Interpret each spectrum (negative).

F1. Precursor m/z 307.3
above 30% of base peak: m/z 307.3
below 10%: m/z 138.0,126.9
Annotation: Tentative composition C20H35O2-. A better scan would help confirm this. Retention 9.3 min.

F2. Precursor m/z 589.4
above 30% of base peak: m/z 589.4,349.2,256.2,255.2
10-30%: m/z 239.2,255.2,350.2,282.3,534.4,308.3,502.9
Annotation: Tentative composition C35H57O7-. Another ion of the same compound would help confirm this. Retention 9.4 min.

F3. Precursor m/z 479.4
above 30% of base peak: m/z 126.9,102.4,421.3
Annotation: Ion formula C29H51O5-; adduct and structure open. Another ion of the same compound would help confirm this. Retention 9.5 min.

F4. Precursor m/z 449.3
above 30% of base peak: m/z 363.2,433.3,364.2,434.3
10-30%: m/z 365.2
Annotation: Tentative composition C26H41O6-. Another ion of the same compound would help confirm this. Retention 9.6 min.

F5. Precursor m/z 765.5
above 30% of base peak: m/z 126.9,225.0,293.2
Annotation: Ion formula C42H70O10P-; adduct and structure open. A better scan would help confirm this. Retention 9.7 min.

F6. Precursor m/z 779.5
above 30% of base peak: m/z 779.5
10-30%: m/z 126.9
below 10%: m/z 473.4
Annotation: Tentative composition C40H75O12S-. A better scan would help confirm this. Retention 9.8 min.

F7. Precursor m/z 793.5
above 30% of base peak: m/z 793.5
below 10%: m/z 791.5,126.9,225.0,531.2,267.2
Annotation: Tentative composition C41H77O12S-. A better scan would help confirm this. Retention 10.0 min.

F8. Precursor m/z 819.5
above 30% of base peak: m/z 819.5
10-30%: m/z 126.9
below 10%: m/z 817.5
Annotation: Tentative composition C43H79O12S-. A better scan would help confirm this. Retention 10.0 min.

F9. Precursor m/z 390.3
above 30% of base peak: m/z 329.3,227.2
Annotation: Tentative composition C25H41O3-. The selected precursor is its M+1 isotope peak. Retention 10.1 min.

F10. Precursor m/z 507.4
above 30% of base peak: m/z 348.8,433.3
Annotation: Tentative composition C31H55O5-. A better scan would help confirm this. Retention 10.1 min.

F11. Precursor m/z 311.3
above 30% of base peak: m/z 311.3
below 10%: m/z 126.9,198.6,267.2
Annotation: Ion formula C20H39O2-; adduct and structure open. A better scan would help confirm this. Retention 10.3 min.

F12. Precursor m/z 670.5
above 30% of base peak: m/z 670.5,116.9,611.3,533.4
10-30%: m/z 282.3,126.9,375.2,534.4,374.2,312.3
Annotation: Tentative composition C38H72NO6S-. A better scan would help confirm this. Retention 10.3 min.

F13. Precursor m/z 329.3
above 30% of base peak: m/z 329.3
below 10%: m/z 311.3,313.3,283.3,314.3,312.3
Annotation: Tentative composition C20H41OS-. A better scan would help confirm this. Retention 10.5 min.

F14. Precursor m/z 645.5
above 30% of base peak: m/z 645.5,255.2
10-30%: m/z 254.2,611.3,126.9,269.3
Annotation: Tentative composition C36H69O7S-. A better scan would help confirm this. Retention 10.5 min.

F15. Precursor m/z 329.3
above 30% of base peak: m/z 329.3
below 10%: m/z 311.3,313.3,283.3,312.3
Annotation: Tentative composition C20H41OS-. A better scan would help confirm this. Retention 10.5 min.

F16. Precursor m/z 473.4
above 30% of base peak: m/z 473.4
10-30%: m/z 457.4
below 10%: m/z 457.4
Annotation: Tentative composition C27H53O6-. A better scan would help confirm this. Retention 10.6 min.

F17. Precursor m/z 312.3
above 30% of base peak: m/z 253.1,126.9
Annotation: Ion formula C19H38NO2-; adduct and structure open. A better scan would help confirm this. Retention 10.7 min.

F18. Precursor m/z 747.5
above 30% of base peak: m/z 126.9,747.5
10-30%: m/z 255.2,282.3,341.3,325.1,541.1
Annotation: Ion formula C40H76O10P-; adduct and structure open. A better scan would help confirm this. Retention 10.7 min.

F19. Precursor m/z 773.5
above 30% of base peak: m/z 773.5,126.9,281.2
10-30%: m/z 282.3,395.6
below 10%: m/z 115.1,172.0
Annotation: Ion formula C42H78O10P-; adduct and structure open. A better scan would help confirm this. Retention 10.7 min.

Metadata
Organism: Asparagopsis taxiformis
Acquired on: Bruker timsTOF
Sampling year: 2023
Material: gametophyte thalli
Time: Winter
Run details: temp: 17; fractiontype: H'
Study: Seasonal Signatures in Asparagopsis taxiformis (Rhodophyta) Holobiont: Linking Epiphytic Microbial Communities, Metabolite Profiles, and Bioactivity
